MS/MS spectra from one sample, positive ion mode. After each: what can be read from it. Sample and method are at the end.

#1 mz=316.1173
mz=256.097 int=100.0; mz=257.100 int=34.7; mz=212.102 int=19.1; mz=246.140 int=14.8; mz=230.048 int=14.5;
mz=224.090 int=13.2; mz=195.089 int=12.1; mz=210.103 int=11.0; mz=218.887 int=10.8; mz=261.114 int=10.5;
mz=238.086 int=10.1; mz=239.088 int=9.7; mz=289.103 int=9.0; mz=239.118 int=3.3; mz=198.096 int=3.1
Precursor loses C2H4O2 to 256.097. Ion formula probably C17H18NO5+. Elutes at 4.7 min.

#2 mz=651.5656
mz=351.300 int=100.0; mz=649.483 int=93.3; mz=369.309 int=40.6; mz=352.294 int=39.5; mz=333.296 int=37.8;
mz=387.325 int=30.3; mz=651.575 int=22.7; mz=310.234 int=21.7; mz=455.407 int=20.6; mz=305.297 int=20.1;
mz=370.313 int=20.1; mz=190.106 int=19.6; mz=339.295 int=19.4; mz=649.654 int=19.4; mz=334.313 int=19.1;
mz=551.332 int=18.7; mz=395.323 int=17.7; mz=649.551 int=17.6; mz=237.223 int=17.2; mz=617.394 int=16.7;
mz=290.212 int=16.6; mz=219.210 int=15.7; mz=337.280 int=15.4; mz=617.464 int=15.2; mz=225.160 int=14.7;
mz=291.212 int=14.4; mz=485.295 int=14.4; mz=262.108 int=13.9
Ion formula C39H75N2O5+; adduct and structure open. A better scan would help confirm this. Elutes at 10.6 min.

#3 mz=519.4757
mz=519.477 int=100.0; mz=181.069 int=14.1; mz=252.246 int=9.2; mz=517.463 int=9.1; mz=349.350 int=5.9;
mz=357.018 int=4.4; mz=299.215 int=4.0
Ion formula probably C34H63O3+. Another ion of the same compound would help confirm this. Elutes at 10.8 min.

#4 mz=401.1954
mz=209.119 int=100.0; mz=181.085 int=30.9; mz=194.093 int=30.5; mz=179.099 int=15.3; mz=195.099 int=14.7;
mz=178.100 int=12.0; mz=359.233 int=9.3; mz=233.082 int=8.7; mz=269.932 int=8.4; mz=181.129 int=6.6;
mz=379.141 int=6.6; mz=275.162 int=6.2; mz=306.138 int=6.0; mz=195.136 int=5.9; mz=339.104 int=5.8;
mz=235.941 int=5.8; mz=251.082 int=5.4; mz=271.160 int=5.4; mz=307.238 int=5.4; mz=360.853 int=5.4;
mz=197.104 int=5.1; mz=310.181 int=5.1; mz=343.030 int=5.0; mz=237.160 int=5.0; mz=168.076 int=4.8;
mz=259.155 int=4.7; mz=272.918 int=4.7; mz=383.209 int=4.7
C23H29O6+; most likely C23H28O6 as [M+H]+. No structure assigned. Elutes at 5.3 min.

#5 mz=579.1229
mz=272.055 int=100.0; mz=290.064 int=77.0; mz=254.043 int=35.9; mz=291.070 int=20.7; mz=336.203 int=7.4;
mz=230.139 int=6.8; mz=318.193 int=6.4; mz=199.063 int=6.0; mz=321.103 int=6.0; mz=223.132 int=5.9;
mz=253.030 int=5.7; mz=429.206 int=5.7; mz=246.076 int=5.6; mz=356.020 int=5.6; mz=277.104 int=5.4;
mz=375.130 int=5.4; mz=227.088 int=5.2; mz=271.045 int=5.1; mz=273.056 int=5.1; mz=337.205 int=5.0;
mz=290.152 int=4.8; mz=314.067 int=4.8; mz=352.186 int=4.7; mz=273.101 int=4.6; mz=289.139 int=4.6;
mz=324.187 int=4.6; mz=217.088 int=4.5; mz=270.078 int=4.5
Ion formula probably C28H23N2O12+. Another ion of the same compound would help confirm this. Elutes at 3.1 min.

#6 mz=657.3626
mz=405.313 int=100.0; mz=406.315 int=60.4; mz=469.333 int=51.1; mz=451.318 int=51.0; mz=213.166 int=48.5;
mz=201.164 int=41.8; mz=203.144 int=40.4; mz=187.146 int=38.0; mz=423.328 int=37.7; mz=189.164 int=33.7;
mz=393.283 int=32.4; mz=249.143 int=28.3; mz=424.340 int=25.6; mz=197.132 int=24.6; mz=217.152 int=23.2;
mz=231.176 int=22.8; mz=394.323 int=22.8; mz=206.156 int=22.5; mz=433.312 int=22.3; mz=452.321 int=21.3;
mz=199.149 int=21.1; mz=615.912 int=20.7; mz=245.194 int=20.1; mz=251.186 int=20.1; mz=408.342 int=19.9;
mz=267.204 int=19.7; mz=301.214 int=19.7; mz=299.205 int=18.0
C37H53O10+; most likely C37H52O10 as [M+H]+. No structure assigned. Elutes at 5.2 min.

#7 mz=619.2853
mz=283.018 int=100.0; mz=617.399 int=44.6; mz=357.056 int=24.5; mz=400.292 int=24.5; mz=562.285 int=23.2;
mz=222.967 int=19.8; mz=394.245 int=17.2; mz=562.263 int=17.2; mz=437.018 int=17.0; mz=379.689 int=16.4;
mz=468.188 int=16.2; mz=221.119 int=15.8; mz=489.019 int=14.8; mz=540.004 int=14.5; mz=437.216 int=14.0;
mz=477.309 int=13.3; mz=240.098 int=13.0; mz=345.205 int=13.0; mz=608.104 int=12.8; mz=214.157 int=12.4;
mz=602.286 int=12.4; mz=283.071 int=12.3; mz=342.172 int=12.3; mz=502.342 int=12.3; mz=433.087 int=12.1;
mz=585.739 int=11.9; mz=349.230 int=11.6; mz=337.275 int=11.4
Ion formula probably C27H49NaO12P+. A better scan would help confirm this. Elutes at 6.0 min.

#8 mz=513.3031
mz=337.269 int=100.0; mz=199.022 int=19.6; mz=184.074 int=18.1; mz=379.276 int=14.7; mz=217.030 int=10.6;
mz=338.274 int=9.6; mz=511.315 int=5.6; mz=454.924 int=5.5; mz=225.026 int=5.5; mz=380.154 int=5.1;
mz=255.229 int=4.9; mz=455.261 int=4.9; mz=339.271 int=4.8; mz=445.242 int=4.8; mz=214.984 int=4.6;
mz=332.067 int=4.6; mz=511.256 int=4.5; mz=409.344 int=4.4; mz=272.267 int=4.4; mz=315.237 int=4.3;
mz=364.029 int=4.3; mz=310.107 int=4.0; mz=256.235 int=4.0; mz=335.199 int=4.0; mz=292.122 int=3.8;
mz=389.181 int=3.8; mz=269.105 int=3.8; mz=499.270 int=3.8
Ion formula probably C25H46NaO9+. A better scan would help confirm this. Elutes at 6.9 min.

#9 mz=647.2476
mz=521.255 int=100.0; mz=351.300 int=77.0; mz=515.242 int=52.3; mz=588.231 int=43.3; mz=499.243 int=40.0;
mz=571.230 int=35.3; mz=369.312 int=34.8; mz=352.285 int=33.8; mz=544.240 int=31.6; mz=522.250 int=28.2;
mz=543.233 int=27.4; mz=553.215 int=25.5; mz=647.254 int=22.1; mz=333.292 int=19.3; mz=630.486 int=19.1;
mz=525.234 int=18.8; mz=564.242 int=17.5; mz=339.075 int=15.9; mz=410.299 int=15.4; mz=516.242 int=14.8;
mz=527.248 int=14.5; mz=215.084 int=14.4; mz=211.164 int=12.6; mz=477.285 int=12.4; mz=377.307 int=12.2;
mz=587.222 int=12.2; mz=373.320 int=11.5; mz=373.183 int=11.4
Ion formula probably C35H36N4NaO7+. Another ion of the same compound would help confirm this. Elutes at 8.1 min.

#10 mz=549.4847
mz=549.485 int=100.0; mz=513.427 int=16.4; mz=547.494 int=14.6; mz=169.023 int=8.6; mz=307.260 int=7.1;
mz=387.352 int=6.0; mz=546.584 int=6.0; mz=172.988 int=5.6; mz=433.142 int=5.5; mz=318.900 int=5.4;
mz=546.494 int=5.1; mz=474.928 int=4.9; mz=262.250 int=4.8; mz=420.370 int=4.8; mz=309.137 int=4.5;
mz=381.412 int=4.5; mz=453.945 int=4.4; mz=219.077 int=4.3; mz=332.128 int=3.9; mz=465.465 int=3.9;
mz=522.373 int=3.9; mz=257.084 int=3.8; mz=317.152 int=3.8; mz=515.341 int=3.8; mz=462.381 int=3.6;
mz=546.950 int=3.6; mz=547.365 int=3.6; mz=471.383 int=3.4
Ion formula probably C33H66NaO4+. Another ion of the same compound would help confirm this. Elutes at 10.5 min.

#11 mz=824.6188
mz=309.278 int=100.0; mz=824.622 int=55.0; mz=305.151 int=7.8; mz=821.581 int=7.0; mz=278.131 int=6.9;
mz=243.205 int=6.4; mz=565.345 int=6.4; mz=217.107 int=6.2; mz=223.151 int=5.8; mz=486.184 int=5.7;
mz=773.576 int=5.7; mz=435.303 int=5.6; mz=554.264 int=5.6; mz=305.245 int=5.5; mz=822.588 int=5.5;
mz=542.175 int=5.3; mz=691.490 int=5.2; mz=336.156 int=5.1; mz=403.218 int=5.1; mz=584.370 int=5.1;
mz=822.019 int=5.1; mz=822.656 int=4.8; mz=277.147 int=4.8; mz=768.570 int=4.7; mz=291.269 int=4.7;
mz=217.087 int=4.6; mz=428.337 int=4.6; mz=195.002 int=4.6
Tentatively the lipid HexCer 39:1;O4 (C45H87NO10, [M+Na]+). Another ion of the same compound would help confirm this. Elutes at 10.6 min.

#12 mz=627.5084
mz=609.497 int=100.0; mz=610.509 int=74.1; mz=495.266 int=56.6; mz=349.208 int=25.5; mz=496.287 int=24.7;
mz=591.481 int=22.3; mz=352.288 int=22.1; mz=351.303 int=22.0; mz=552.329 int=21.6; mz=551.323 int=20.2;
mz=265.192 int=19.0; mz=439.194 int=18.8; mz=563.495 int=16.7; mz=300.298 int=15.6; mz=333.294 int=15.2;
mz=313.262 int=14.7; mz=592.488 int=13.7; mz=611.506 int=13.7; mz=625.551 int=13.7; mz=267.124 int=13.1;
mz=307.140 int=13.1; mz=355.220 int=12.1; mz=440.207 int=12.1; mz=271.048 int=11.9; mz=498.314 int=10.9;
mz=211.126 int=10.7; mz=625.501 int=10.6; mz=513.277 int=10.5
Precursor loses H2O to 609.497. Ion formula probably C37H68N2NaO4+. Another ion of the same compound would help confirm this. Elutes at 10.6 min.

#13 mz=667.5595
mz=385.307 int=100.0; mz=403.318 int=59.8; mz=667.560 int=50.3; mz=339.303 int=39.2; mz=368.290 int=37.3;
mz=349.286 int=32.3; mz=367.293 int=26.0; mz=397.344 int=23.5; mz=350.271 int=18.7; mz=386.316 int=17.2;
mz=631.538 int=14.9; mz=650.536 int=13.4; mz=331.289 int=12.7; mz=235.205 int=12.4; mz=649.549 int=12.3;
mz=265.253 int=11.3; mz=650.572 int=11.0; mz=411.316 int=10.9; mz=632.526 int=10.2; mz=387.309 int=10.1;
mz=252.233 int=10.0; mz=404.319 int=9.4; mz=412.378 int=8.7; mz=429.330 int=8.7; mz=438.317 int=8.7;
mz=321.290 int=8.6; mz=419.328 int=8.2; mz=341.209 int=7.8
Precursor loses H2O to 649.549, 2 H2O to 631.538. Ion formula probably C39H75N2O6+. A better scan would help confirm this. Elutes at 6.6 min.

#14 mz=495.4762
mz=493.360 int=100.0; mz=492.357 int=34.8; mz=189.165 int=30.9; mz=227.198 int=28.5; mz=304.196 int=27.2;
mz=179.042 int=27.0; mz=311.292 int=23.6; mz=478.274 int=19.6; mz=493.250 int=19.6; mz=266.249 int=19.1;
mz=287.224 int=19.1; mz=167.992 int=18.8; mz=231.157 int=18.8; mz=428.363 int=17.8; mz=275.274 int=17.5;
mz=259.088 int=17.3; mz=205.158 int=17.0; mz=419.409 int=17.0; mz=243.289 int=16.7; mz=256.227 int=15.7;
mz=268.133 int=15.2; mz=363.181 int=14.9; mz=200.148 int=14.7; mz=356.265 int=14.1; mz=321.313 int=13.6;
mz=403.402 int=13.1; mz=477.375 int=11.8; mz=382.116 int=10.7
Ion formula C32H63O3+; adduct and structure open. Another ion of the same compound would help confirm this. Much of the strong signal is not assigned to this ion. Elutes at 9.6 min.

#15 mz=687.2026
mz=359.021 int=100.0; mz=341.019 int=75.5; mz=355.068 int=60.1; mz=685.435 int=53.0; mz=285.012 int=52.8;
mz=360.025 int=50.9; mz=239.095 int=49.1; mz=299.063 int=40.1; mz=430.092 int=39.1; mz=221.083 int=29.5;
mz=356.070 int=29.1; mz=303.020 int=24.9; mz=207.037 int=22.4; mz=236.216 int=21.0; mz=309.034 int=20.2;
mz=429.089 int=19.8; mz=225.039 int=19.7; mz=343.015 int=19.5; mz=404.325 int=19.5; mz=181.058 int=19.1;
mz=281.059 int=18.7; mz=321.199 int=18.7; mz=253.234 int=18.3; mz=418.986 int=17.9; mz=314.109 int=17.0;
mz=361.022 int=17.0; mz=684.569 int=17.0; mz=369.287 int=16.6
Likely siloxane background ion. A better scan would help confirm this. Elutes at 11.8 min.

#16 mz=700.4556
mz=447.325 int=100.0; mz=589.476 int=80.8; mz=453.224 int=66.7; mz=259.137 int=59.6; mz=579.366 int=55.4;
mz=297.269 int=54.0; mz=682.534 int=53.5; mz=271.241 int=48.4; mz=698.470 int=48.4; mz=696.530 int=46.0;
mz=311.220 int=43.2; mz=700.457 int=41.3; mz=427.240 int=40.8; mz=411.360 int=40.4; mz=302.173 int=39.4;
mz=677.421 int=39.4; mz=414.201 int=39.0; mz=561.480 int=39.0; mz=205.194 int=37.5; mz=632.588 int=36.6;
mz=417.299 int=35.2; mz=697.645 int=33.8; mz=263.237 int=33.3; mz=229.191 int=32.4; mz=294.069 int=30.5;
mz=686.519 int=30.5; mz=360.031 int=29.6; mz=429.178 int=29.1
Tentative formulas, best first: C36H66N3O8S+ 0.12. Elutes at 11.5 min.

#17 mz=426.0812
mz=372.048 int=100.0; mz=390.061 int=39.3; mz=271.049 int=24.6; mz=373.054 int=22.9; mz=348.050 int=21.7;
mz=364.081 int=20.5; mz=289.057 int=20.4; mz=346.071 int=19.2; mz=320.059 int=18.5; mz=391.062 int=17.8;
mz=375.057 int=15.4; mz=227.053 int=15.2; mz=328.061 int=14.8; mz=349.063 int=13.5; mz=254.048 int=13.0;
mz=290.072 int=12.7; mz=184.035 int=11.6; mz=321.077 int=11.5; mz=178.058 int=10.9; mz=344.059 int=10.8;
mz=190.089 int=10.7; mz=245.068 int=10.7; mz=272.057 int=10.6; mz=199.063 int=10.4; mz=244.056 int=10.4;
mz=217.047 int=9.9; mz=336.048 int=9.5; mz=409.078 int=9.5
Precursor loses 2 H2O to 390.061, 3 H2O to 372.048. Elutes at 3.0 min.

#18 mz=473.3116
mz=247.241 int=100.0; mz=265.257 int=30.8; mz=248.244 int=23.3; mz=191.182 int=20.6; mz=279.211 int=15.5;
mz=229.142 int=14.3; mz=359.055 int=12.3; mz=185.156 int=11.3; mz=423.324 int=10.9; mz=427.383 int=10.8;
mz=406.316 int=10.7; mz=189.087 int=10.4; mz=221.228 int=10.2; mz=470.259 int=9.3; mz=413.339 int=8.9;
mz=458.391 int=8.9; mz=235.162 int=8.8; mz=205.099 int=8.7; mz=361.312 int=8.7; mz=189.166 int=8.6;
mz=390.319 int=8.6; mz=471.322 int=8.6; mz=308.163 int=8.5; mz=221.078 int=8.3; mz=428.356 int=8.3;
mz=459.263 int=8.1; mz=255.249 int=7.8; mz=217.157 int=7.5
Ion formula probably C25H45O8+. Elutes at 6.9 min.

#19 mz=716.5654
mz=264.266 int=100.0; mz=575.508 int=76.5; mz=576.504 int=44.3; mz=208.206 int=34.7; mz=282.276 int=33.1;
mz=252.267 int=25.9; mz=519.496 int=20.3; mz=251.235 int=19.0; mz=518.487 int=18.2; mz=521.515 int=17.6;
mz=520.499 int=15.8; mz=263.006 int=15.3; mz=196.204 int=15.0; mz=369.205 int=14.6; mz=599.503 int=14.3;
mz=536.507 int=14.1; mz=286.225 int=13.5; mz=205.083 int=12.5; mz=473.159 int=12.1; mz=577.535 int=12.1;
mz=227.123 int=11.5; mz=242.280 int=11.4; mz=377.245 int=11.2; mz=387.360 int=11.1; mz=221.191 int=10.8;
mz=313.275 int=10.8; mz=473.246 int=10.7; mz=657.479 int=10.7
Ion formula C40H78NO9+; adduct and structure open. A better scan would help confirm this. Elutes at 9.8 min.

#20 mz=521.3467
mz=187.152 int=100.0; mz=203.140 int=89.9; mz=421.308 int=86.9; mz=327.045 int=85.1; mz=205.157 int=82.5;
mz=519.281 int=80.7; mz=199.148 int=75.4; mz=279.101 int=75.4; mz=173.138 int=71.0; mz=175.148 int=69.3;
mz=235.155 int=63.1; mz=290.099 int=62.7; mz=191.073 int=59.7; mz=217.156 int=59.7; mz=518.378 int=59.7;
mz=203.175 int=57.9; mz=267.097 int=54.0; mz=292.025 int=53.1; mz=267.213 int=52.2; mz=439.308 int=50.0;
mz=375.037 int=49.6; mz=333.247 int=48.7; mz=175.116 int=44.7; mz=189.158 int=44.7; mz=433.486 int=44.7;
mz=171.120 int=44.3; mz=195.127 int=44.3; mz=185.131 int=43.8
Ion formula C30H49O7+; adduct and structure open. Much of the strong signal is not assigned to this ion. Elutes at 4.1 min.

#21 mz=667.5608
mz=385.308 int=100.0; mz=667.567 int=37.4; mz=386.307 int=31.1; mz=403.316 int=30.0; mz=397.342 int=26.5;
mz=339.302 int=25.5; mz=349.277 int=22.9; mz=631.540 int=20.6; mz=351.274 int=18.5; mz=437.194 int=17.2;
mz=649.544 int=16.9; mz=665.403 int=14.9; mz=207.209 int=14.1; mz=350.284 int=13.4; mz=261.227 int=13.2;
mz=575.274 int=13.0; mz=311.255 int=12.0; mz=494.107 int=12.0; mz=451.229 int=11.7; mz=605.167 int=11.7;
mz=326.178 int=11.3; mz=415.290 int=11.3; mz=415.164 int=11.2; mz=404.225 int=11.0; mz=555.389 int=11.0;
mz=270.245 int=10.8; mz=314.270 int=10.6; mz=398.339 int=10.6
Precursor loses 2 H2O to 631.540. Ion formula probably C39H75N2O6+. A better scan would help confirm this. Elutes at 5.9 min.

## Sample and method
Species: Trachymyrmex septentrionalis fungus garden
Acquired on: maXis
Method: C18 reversed phase, ESI, maXis Q-TOF
Material: fungus garden
Extract: dichloromethane/methanol
Project: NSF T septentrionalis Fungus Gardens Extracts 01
